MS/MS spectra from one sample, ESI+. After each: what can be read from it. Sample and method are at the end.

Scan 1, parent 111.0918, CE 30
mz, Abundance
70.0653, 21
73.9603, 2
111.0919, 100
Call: Composition C6H11N2+; not identified further. This scan alone may not settle the call. Confidence 0.97. It comes off at 0.7 min.
Fragment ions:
- 111.0919 = C6H11N2+ precursor
- 70.0653 = C4H8N+

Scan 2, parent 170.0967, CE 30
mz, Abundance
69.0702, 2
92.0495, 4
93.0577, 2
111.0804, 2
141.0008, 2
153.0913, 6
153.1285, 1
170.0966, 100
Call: Composition C12H12N+; not identified further. It comes off at 0.7 min.

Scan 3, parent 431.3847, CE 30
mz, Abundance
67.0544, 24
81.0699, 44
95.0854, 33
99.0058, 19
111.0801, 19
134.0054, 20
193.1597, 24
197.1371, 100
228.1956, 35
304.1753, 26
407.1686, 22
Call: Fragments with one fitting formula: 95.0854 C7H11+, 81.0699 C6H9+, 67.0544 C5H7+. It comes off at 0.7 min.

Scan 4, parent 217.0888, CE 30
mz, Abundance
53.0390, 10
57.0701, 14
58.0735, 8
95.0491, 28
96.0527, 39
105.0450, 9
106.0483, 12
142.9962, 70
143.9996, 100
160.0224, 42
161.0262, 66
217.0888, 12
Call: Likely magnesium adduct ion: MgC4H16N3O4Na+. Confidence 0.55. It comes off at 0.7 min.

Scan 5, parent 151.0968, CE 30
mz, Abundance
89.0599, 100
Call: Ion C6H15O4+, likely [M+H]+ of C6H14O4; structure open. Confidence 0.82. It comes off at 0.7 min.
Fragment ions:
- 89.0599 = C4H9O2+
Possible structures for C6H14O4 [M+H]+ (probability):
- Triethylene glycol, OCCOCCOCCO 0.41
- other 0.59

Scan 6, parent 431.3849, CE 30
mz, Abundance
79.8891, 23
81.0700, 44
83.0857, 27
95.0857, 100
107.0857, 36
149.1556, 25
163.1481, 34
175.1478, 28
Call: Fragments with one fitting formula: 163.1481 C12H19+, 107.0857 C8H11+, 95.0857 C7H11+, 83.0857 C6H11+, 81.0700 C6H9+. It comes off at 0.8 min.

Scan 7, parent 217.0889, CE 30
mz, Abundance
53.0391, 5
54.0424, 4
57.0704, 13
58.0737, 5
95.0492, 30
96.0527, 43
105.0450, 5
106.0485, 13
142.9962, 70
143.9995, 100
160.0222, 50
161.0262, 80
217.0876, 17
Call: Likely magnesium adduct ion: MgC4H16N3O4Na+. Confidence 0.55. It comes off at 0.8 min.

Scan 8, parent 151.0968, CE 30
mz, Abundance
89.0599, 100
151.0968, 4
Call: Tentatively Triethylene glycol, OCCOCCOCCO or a related isomer (C6H14O4, [M+H]+). Class: Organooxygen compounds. Confidence 0.51. It comes off at 0.8 min.
Fragment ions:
- 151.0968 = C6H15O4+ precursor
- 89.0599 = C4H9O2+
Possible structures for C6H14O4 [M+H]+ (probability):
- Triethylene glycol, OCCOCCOCCO 0.46
- other 0.54

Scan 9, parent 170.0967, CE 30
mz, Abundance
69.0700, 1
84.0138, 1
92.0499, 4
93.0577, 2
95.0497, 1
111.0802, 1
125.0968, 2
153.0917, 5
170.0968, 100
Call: Composition C12H12N+; not identified further. It comes off at 0.8 min.

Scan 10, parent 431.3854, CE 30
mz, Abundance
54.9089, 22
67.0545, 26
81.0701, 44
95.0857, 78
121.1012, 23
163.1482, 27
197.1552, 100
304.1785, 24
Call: Fragments with one fitting formula: 163.1482 C12H19+, 121.1012 C9H13+, 95.0857 C7H11+, 81.0701 C6H9+, 67.0545 C5H7+. It comes off at 0.8 min.

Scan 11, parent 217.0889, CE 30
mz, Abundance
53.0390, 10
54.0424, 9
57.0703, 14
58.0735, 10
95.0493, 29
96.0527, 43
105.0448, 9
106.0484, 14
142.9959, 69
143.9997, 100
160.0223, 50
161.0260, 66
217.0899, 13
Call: Likely magnesium adduct ion: MgC4H16N3O4Na+. Confidence 0.55. It comes off at 0.8 min.

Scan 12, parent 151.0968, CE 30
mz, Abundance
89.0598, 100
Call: Tentatively Triethylene glycol, OCCOCCOCCO or a related isomer (C6H14O4, [M+H]+). Confidence 0.52. It comes off at 0.8 min.
Fragment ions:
- 89.0598 = C4H9O2+
Possible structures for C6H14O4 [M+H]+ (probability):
- Triethylene glycol, OCCOCCOCCO 0.46
- other 0.54

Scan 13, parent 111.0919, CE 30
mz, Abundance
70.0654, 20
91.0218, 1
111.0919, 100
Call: Composition C6H11N2+; not identified further. This scan alone may not settle the call. Confidence 0.97. It comes off at 0.8 min.
Fragment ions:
- 111.0919 = C6H11N2+ precursor
- 70.0654 = C4H8N+

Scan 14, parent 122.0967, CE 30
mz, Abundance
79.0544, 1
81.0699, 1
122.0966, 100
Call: Composition C8H12N+; not identified further. This scan alone may not settle the call. Confidence 0.98. It comes off at 0.8 min.
Fragment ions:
- 122.0966 = C8H12N+ precursor
- 81.0699 = C6H9+
- 79.0544 = C6H7+

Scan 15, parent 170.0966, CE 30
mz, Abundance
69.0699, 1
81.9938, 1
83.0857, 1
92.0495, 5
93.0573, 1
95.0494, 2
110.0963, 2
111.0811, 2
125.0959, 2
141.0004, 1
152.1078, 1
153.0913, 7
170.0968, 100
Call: Composition C12H12N+; not identified further. It comes off at 0.9 min.

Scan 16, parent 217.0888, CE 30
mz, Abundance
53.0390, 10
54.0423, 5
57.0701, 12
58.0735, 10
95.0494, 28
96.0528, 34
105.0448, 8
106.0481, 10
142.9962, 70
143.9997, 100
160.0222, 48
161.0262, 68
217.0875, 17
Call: Likely magnesium adduct ion: MgC4H16N3O4Na+. Confidence 0.55. It comes off at 0.9 min.

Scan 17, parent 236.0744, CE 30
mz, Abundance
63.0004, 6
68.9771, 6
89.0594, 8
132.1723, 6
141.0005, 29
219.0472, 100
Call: Best ion formula, uncertain: C12H14NO2S+. Confidence 0.71. It comes off at 0.9 min.
Fragment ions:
- 219.0472 = C12H11O2S+
- 141.0005 = C6H5O2S+

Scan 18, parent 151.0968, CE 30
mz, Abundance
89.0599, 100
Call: [M+H]+ of C6H14O4, probably Triethylene glycol, OCCOCCOCCO. Confidence 0.81. It comes off at 0.9 min.
Fragment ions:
- 89.0599 = C4H9O2+ (*CCOCCO)
Possible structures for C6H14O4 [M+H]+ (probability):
- Triethylene glycol, OCCOCCOCCO 0.81
- other 0.19

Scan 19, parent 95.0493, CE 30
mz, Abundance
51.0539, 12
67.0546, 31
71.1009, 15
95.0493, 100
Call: Best ion formula, uncertain: C6H7O+. Confidence 0.88. It comes off at 0.9 min.
Fragment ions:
- 95.0493 = C6H7O+ precursor
- 67.0546 = C5H7+

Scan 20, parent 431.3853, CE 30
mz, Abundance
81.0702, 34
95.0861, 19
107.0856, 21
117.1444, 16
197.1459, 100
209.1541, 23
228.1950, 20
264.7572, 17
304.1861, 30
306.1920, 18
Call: Fragments with one fitting formula: 107.0856 C8H11+, 95.0861 C7H11+, 81.0702 C6H9+. It comes off at 0.9 min.

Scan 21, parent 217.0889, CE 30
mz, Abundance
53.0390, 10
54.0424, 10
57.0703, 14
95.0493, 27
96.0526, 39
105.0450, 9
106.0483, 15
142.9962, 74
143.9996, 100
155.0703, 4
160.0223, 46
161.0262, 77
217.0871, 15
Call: Likely magnesium adduct ion: MgC4H16N3O4Na+. Confidence 0.55. It comes off at 0.9 min.

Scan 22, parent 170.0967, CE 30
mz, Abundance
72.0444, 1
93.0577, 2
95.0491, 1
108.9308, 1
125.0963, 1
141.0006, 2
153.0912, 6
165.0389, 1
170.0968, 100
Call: Composition C12H12N+; not identified further. It comes off at 0.9 min.

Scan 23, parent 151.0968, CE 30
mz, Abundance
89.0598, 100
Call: Tentatively Triethylene glycol, OCCOCCOCCO or a related isomer (C6H14O4, [M+H]+). Class: Organooxygen compounds. Confidence 0.50. It comes off at 1.0 min.
Fragment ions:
- 89.0598 = C4H9O2+
Possible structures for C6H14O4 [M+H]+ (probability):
- Triethylene glycol, OCCOCCOCCO 0.45
- other 0.55

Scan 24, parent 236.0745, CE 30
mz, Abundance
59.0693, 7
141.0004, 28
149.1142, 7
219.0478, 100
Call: Best ion formula, uncertain: C12H14NO2S+. Confidence 0.77. It comes off at 1.0 min.
Fragment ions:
- 219.0478 = C12H11O2S+
- 141.0004 = C6H5O2S+

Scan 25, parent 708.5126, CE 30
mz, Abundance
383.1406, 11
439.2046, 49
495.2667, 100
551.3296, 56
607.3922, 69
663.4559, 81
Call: Neutral losses: C2H7N to 663.4559. Formula candidates: C44H71NO4P+ 0.17. It comes off at 1.0 min.

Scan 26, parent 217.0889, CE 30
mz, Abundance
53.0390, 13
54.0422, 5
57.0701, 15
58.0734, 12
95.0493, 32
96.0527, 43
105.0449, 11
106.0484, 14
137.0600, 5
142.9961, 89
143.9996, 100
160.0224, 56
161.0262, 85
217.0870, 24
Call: Likely magnesium adduct ion: MgC4H16N3O4Na+. Confidence 0.55. It comes off at 1.0 min.

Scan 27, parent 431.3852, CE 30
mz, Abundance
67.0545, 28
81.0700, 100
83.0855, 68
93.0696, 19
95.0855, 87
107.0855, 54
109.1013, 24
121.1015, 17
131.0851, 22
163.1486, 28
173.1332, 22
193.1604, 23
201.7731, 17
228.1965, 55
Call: Best ion formula, uncertain: C24H51N2O4+. This scan alone may not settle the call. Confidence 0.78. It comes off at 1.1 min.
Fragment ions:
- 228.1965 = C13H26NO2+
- 173.1332 = C13H17+
- 163.1486 = C12H19+
- 131.0851 = C10H11+
- 121.1015 = C9H13+
- 109.1013 = C8H13+
- 107.0855 = C8H11+
- 95.0855 = C7H11+
- 93.0696 = C7H9+
- 83.0855 = C6H11+
- 81.0700 = C6H9+
- 67.0545 = C5H7+

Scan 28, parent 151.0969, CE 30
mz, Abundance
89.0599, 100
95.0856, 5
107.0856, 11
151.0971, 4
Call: [M+H]+ of C6H14O4, probably Triethylene glycol, OCCOCCOCCO. Class: Organooxygen compounds. Confidence 0.76. It comes off at 1.1 min.
Fragment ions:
- 151.0971 = C6H15O4+ precursor
- 89.0599 = C4H9O2+ (*CCOCCO)
Possible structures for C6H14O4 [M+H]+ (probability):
- Triethylene glycol, OCCOCCOCCO 0.76
- other 0.24

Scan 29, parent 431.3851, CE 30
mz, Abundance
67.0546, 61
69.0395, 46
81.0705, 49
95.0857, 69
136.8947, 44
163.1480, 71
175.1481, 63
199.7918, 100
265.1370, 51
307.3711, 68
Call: Best ion formula, uncertain: C24H51N2O4+. This scan alone may not settle the call. Confidence 0.78. It comes off at 1.1 min.
Fragment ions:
- 175.1481 = C13H19+
- 163.1480 = C12H19+
- 95.0857 = C7H11+
- 81.0705 = C6H9+
- 67.0546 = C5H7+

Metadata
Sample origin: Homo sapiens
Mass spectrometer: Thermo Q Exactive Plus Orbitrap
Sample metadata: time: time point 14; material: jejunum lumen supernatant; method: HILIC, positive mode; factor: Time point 14
Title: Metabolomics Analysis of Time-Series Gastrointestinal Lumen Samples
